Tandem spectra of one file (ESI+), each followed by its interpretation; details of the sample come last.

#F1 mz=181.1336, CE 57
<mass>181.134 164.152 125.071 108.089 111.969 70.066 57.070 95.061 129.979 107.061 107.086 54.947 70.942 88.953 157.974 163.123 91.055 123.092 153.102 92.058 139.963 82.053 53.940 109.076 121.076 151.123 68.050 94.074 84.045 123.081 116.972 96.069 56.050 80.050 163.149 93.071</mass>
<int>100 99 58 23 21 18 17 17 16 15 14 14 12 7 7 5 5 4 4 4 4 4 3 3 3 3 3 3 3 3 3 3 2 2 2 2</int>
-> Ion formula C10H17N2O+; adduct and structure open. The spectrum may be mixed. Observed at 1.3 min.

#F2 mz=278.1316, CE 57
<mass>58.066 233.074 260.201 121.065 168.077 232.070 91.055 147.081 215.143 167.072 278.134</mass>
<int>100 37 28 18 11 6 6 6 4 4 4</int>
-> Ion formula C14H18N3O3+; adduct and structure open. Likely class: Carboxylic acids and derivatives. What was isolated is the M+2 isotope of that ion. The spectrum may be mixed. Observed at 0.8 min.

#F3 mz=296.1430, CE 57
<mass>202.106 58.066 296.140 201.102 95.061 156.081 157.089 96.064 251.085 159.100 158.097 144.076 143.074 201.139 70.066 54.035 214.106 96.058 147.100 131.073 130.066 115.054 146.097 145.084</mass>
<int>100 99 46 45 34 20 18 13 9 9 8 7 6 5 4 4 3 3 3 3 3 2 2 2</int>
<ann>"" "C3H8N+ dimethyliminium" "C14H22N3O2S+ precursor" "C12H13N2O+" "C5H7N2+" "C11H10N+" "C11H11N+•" "" "C12H15N2O2S+" "" "C11H12N+" "" "" "C13H17N2+" "" "" "" "" "" "" "" "" "" ""</ann>
-> [M+H]+ of C14H21N3O2S, probably sumatriptan, CNS(=O)(=O)Cc1ccc2[nH]cc(CCN(C)C)c2c1. Likely class: Indoles and derivatives. Observed at 1.4 min.
Ranked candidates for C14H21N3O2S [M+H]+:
- sumatriptan, CNS(=O)(=O)Cc1ccc2[nH]cc(CCN(C)C)c2c1 80%
- other 20%

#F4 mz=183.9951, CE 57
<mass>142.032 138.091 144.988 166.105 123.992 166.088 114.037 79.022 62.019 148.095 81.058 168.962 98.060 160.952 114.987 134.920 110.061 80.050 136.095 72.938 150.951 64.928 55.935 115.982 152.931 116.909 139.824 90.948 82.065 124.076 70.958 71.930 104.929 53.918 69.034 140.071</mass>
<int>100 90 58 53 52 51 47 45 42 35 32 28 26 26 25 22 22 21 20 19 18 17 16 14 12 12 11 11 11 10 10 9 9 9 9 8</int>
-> No confident match or formula. Observed at 0.6 min.

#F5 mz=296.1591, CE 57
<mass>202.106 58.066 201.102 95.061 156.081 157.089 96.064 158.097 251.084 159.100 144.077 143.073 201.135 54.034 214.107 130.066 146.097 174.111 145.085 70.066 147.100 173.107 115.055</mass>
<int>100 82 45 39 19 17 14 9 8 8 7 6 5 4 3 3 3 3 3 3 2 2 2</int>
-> Ion formula C17H19N4O+; adduct and structure open. Likely class: Indoles and derivatives. What was isolated is the M+1 isotope of that ion. Observed at 1.4 min.

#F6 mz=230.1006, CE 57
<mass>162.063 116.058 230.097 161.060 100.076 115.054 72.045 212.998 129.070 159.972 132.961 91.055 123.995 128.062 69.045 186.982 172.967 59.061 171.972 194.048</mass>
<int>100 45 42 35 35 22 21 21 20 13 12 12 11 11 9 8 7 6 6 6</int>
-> Ion formula C13H13N2O2+; adduct and structure open. What was isolated is the M+1 isotope of that ion. The spectrum may be mixed. Observed at 1.1 min.

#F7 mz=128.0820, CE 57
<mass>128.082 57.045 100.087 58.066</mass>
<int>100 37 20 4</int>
<ann>"C5H10N3O+ precursor" "C2H5N2+" "C4H10N3+" "C3H8N+"</ann>
-> Ion C5H10N3O+, likely [M+H]+ of C5H9N3O; structure open. Observed at 1.4 min.

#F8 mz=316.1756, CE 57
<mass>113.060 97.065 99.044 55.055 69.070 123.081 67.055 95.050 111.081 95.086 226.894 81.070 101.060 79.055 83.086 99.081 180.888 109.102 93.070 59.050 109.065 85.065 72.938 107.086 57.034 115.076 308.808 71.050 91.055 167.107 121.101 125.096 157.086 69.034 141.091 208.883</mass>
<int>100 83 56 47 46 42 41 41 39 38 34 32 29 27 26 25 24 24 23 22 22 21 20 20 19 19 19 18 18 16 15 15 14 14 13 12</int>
<ann>"C6H9O2+" "C6H9O+" "C5H7O2+" "C4H7+" "C5H9+" "C8H11O+" "C5H7+" "C6H7O+" "C7H11O+" "C7H11+" "" "C6H9+" "C5H9O2+" "C6H7+" "C6H11+" "C6H11O+" "" "C8H13+" "C7H9+" "C3H7O+" "C7H9O+" "C5H9O+" "" "C8H11+" "C3H5O+" "C6H11O2+" "" "C4H7O+" "C7H7+" "C10H15O2+" "C9H13+" "C8H13O+" "C8H13O3+" "C4H5O+" "C8H13O2+" ""</ann>
-> Ion C15H26NO6+, likely [M+NH4]+ of C15H22O6; structure open. The spectrum may be mixed. Observed at 0.4 min.

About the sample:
Instrument: Thermo Q Exactive HF hybrid Orbitrap
Preparation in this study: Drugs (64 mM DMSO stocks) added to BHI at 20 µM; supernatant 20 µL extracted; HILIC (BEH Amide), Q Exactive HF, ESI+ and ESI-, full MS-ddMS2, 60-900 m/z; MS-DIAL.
Run type: pooled QC
This injection: chromatography: HILIC; ACQUITY UPLC BEH Amide (150 x 2.1mm,1.7um); material: Media; factor: Pool
Dataset: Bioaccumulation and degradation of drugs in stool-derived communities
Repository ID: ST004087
